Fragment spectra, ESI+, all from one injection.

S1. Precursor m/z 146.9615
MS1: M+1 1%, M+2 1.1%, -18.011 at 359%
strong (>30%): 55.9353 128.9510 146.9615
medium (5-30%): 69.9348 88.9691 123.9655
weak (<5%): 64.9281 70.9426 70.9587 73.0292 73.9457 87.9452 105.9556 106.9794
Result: Reads as inorganic or metal-containing ion. RT = 0.5 min Energy setting: 60.

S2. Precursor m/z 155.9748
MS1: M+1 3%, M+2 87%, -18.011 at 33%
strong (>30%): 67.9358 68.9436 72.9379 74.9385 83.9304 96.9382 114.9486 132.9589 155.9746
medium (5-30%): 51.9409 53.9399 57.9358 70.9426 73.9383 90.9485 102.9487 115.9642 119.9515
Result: Reads as inorganic or metal-containing ion. RT = 0.8 min Energy setting: 60.

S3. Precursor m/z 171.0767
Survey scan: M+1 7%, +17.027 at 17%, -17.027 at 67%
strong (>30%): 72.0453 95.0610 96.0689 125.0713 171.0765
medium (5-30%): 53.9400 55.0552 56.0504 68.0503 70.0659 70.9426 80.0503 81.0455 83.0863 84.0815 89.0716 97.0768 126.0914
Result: [M+H]+ of C7H10N2O3; best candidate, uncertain: 1-methyl-5-imidazolelactic acid, Cn1cncc1CC(O)C(=O)O. Likely class: Azoles. RT = 1.5 min Energy setting: 60.
Ranked candidates for C7H10N2O3 [M+H]+: 1-methyl-5-imidazolelactic acid, Cn1cncc1CC(O)C(=O)O, p=61%; 2-hydroxy-3-(1-methylimidazol-4-yl)propanoic acid, Cn1cnc(CC(O)C(=O)O)c1, p=7%; not listed, p=32%
Assigned peaks: 55.0552 C4H7+; 56.0504 C3H6N+; 68.0503 C4H6N+; 70.0659 C4H8N+; 72.0453 C3H6NO+; 80.0503 C5H6N+; 81.0455 C4H5N2+; 83.0863 C6H11+; 84.0815 C5H10N+; 89.0716 C3H9N2O+; 95.0610 C5H7N2+; 97.0768 C5H9N2+; 125.0713 C6H9N2O+; 171.0765 C7H11N2O3+ (precursor)

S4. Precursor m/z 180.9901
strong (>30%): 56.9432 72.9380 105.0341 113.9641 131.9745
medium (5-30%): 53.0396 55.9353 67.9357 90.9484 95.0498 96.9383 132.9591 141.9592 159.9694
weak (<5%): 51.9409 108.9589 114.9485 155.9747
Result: Reads as inorganic or metal-containing ion. The spectrum may be mixed. RT = 1.7 min Energy setting: 60.

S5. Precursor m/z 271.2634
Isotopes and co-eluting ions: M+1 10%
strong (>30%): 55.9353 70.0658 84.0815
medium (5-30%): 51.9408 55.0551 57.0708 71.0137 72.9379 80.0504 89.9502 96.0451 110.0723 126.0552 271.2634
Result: By mass alone: 70.0658 C4H8N+. Often a marker: 70.0658 (proline immonium); isomers are possible. RT = 2.0 min Energy setting: 60.

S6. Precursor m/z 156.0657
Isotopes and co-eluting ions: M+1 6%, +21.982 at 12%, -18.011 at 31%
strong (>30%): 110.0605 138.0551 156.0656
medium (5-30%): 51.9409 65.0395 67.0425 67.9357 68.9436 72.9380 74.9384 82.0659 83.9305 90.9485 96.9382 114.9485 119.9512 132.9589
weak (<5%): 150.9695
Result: Ion C7H10NO3+, likely [M+H]+ of C7H9NO3; structure open. RT = 2.3 min Energy setting: 60.
Assigned peaks: 65.0395 C5H5+; 82.0659 C5H8N+; 110.0605 C6H8NO+; 138.0551 C7H8NO2+; 156.0656 C7H10NO3+ (precursor)

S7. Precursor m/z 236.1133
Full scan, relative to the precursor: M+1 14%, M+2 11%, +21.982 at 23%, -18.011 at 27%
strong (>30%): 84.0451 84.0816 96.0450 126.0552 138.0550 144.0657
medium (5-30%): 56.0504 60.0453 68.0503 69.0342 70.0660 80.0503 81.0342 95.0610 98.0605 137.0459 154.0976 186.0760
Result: Likely Methyl 2-acetamido-2-deoxy-glucopyranoside, COC1OC(CO)C(O)C(O)C1NC(C)=O or a close isomer (C9H17NO6, [M+H]+). Likely class: Organooxygen compounds. RT = 2.4 min Energy setting: 60.
Ranked candidates for C9H17NO6 [M+H]+: Methyl 2-acetamido-2-deoxy-glucopyranoside, COC1OC(CO)C(O)C(O)C1NC(C)=O, p=28%; COC1OC(CO)C(O)C(NC(C)=O)C1O, p=4%; COC1OC(C(O)CO)C(O)C1NC(C)=O, p=3%; not listed, p=65%
Assigned peaks: 56.0504 C3H6N+; 60.0453 C2H6NO+; 68.0503 C4H6N+; 69.0342 C4H5O+; 70.0660 C4H8N+; 80.0503 C5H6N+; 81.0342 C5H5O+; 84.0451 C4H6NO+; 84.0816 C5H10N+; 96.0450 C5H6NO+; 98.0605 C5H8NO+; 126.0552 C6H8NO2+; 137.0459 C4H9O5+; 138.0550 C7H8NO2+; 144.0657 C6H10NO3+

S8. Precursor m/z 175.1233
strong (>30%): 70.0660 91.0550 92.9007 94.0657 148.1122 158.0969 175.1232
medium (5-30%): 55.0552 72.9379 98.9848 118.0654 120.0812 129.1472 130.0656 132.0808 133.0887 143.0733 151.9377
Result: Best ion formula, uncertain: C11H15N2+. May be an in-source fragment. RT = 2.8 min Energy setting: 60.
Assigned peaks: 55.0552 C4H7+; 70.0660 C4H8N+; 91.0550 C7H7+; 94.0657 C6H8N+; 118.0654 C8H8N+; 120.0812 C8H10N+; 130.0656 C9H8N+; 132.0808 C9H10N+; 143.0733 C10H9N+•; 148.1122 C10H14N+; 158.0969 C11H12N+; 175.1232 C11H15N2+ (precursor)

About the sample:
Organism or sample type: Rattus norvegicus
MS platform: Thermo Q Exactive Orbitrap
This injection: time: 2 weeks; treatment: normal saline (CCl4 model control); health: CCl4-induced liver fibrosis; material: feces; chromatography: Reversed phase; ACQUITY UPLC HSS T3 (100 x 2.1mm, 1.8um); concentration: 0.90%
Dataset: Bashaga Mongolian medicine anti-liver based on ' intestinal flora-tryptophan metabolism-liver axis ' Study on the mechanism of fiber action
